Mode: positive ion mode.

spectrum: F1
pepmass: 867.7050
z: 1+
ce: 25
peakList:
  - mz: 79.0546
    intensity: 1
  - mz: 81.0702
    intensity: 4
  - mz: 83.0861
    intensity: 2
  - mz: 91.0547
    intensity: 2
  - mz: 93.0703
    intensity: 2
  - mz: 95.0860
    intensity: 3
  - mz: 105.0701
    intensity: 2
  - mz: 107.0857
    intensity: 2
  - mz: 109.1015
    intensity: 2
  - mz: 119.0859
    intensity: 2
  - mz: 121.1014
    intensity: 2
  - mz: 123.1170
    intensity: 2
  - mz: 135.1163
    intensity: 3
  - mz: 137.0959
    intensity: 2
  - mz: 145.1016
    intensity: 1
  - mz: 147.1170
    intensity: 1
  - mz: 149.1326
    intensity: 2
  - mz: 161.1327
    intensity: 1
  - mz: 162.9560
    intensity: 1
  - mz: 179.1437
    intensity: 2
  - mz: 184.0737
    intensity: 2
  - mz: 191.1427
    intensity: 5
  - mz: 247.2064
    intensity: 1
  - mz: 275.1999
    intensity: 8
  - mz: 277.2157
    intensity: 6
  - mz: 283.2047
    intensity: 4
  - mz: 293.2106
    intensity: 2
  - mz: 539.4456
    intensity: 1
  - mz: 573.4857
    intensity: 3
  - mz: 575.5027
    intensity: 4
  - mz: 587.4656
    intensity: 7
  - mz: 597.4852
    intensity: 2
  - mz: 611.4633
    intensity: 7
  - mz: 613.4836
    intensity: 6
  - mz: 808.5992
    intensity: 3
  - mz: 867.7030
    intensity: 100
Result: Low-mass fragments fit 161.1327 C12H17+, 149.1326 C11H17+, 147.1170 C11H15+, 145.1016 C11H13+, 123.1170 C9H15+, 121.1014 C9H13+, 119.0859 C9H11+, 109.1015 C8H13+, 107.0857 C8H11+, 105.0701 C8H9+, 95.0860 C7H11+, 93.0703 C7H9+, 91.0547 C7H7+, 83.0861 C6H11+, 81.0702 C6H9+, 79.0546 C6H7+. No confident formula. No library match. Observed at 13.6 min.

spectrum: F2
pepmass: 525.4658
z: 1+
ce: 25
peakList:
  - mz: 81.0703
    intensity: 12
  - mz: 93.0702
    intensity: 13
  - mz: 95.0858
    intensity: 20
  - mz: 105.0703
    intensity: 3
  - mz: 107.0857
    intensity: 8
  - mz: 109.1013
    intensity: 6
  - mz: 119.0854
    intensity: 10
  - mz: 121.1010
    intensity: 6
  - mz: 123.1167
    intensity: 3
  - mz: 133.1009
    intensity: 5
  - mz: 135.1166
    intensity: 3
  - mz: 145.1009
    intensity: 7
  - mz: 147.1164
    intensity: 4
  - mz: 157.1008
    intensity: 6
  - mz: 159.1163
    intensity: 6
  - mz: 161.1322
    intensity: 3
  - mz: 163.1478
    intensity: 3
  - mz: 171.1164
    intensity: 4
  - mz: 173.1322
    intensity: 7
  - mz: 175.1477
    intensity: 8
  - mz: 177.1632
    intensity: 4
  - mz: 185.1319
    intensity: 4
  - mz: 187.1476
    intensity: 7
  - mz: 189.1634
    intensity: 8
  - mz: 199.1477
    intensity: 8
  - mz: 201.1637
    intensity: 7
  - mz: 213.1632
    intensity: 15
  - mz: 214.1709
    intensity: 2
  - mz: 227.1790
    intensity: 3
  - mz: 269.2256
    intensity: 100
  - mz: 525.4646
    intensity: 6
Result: Ion formula C36H61O2+; adduct and structure open. Observed at 13.6 min.

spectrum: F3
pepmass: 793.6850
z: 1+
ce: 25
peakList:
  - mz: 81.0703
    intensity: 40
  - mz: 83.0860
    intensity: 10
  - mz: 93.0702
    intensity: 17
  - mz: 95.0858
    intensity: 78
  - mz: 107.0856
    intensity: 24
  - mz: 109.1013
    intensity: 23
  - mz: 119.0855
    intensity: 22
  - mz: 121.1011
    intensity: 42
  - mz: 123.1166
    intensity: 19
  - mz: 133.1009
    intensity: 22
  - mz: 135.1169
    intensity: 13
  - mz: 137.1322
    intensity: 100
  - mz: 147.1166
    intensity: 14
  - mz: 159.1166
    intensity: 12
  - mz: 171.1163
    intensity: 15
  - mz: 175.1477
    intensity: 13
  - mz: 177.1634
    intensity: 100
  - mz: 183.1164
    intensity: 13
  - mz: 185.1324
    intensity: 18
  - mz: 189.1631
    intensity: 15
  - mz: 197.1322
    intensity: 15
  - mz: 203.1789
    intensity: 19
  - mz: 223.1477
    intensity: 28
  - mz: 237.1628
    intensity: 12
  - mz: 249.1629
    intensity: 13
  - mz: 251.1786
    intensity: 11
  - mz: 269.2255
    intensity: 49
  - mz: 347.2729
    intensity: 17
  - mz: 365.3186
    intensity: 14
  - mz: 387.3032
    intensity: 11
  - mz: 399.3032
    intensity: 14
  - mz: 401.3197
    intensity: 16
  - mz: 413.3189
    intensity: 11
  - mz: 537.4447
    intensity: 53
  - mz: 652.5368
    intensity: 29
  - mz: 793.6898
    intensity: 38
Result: Low-mass fragments fit 159.1166 C12H15+, 147.1166 C11H15+, 137.1322 C10H17+, 135.1169 C10H15+, 133.1009 C10H13+, 123.1166 C9H15+, 121.1011 C9H13+, 119.0855 C9H11+, 109.1013 C8H13+, 107.0856 C8H11+, 95.0858 C7H11+, 93.0702 C7H9+, 83.0860 C6H11+, 81.0703 C6H9+. No confident formula. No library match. Observed at 13.6 min.

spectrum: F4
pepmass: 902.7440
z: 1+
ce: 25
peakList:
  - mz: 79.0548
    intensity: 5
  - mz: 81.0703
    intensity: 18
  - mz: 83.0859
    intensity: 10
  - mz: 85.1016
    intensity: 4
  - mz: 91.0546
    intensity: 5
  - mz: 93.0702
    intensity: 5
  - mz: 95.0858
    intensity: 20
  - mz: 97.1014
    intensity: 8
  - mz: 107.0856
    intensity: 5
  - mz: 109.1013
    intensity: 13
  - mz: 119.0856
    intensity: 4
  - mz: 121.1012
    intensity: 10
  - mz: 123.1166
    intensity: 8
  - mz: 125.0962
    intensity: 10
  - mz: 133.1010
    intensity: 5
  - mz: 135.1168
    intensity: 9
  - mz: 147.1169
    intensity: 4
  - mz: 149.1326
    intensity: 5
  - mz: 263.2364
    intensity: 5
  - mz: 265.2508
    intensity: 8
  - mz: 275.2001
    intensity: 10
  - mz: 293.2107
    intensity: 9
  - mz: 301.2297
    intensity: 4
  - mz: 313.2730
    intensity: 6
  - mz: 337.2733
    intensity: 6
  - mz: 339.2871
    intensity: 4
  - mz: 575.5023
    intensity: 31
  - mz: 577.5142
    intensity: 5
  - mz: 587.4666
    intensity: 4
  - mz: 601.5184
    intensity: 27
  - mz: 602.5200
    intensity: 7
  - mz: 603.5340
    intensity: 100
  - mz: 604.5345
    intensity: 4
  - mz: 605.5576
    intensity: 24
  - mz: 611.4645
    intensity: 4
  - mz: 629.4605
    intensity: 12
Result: Low-mass fragments fit 135.1168 C10H15+, 133.1010 C10H13+, 125.0962 C8H13O+, 123.1166 C9H15+, 121.1012 C9H13+, 109.1013 C8H13+, 107.0856 C8H11+, 97.1014 C7H13+, 95.0858 C7H11+, 93.0702 C7H9+, 83.0859 C6H11+, 81.0703 C6H9+, 79.0548 C6H7+. No confident formula. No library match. Observed at 13.6 min.

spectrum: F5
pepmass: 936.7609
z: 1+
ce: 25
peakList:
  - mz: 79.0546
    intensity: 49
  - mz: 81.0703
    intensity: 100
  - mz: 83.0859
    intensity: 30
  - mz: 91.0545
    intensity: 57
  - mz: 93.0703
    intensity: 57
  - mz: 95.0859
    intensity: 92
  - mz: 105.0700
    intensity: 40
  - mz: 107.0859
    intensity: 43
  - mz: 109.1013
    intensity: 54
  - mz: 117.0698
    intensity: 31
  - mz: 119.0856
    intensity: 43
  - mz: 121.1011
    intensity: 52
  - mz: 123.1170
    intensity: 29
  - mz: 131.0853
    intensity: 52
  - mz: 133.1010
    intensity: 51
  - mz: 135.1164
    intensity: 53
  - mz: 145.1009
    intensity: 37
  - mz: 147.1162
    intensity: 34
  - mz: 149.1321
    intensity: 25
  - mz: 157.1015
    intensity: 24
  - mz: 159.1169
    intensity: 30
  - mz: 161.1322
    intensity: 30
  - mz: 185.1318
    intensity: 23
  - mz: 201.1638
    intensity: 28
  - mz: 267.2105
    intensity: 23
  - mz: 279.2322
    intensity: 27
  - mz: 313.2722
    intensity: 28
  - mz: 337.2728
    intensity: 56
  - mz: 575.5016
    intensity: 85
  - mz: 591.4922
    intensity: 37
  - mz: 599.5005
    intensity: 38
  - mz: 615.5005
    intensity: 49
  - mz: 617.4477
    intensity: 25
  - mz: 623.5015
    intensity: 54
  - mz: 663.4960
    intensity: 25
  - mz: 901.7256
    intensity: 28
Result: Tentative composition C59H102NO7+. Observed at 13.6 min.
Peaks: m/z 79.0546 C6H7+ | m/z 81.0703 C6H9+ | m/z 83.0859 C6H11+ | m/z 91.0545 C7H7+ | m/z 93.0703 C7H9+ | m/z 95.0859 C7H11+ | m/z 105.0700 C8H9+ | m/z 107.0859 C8H11+ | m/z 109.1013 C8H13+ | m/z 117.0698 C9H9+ | m/z 119.0856 C9H11+ | m/z 121.1011 C9H13+ | m/z 123.1170 C9H15+ | m/z 131.0853 C10H11+ | m/z 133.1010 C10H13+ | m/z 135.1164 C10H15+ | m/z 145.1009 C11H13+ | m/z 147.1162 C11H15+ | m/z 149.1321 C11H17+ | m/z 157.1015 C12H13+ | m/z 159.1169 C12H15+ | m/z 161.1322 C12H17+ | m/z 201.1638 C15H21+ | m/z 267.2105 C20H27+ | m/z 279.2322 C18H31O2+ | m/z 615.5005 C39H67O5+

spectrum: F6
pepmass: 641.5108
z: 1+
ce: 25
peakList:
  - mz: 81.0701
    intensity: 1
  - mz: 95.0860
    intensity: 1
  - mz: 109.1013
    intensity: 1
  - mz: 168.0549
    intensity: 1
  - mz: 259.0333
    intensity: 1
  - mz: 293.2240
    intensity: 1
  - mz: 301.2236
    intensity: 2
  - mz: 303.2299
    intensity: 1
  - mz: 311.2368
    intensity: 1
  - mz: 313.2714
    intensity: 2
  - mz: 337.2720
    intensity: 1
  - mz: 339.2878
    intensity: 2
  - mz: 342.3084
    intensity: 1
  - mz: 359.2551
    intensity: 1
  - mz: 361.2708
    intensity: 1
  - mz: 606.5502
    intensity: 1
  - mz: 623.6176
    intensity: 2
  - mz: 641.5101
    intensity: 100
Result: Low-mass fragments fit 109.1013 C8H13+, 95.0860 C7H11+, 81.0701 C6H9+. No confident formula. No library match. Observed at 13.6 min.

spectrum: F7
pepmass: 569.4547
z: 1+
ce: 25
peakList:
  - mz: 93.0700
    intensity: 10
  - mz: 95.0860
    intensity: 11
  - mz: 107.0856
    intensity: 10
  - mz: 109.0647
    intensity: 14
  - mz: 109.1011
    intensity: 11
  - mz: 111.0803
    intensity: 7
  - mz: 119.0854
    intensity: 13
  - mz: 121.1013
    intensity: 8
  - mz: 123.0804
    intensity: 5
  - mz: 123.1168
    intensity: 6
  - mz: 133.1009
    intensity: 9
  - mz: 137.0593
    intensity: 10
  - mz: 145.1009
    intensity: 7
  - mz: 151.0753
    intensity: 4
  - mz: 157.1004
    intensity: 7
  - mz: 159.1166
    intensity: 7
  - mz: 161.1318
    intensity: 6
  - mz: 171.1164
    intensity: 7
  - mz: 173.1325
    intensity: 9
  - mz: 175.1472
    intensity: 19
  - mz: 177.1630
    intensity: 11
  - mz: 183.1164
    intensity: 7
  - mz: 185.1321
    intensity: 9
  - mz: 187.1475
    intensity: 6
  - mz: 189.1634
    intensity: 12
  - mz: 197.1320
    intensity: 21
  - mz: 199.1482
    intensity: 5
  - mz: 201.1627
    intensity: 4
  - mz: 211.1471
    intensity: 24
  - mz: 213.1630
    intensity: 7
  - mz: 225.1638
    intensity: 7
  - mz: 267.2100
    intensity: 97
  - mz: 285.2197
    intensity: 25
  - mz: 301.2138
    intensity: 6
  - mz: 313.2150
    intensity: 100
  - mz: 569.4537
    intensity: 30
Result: Tentative composition C37H61O4+. Observed at 13.6 min.

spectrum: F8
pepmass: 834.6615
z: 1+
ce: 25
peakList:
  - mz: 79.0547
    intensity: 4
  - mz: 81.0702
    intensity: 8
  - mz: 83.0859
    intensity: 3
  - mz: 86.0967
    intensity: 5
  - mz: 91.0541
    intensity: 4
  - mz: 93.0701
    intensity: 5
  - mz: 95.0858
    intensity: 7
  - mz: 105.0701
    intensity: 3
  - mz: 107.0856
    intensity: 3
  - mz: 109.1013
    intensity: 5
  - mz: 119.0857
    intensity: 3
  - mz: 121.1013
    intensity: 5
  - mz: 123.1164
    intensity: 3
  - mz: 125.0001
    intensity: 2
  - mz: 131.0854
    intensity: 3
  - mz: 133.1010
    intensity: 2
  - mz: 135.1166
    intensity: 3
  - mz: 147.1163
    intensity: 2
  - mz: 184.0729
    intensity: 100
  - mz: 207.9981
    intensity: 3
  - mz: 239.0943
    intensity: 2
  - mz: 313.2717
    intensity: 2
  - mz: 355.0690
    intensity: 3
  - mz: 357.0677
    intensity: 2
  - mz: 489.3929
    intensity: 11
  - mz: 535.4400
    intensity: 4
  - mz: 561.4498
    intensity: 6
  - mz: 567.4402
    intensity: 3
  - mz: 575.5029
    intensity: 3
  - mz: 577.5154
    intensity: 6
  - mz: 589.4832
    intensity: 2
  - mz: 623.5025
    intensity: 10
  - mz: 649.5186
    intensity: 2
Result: Low-mass fragments fit 95.0858 C7H11+, 86.0967 C5H12N+, 81.0702 C6H9+. No confident formula. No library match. The spectrum may be mixed. Observed at 13.6 min.

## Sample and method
MS platform: Thermo Q Exactive Plus Orbitrap
Run type: pooled QC
Method: positive mode, reversed phase C18
Sample: chromatography: Reversed phase; ACQUITY UPLC CSH C18 (100 x 2.1mm,1.7um); material: Liver
Dataset: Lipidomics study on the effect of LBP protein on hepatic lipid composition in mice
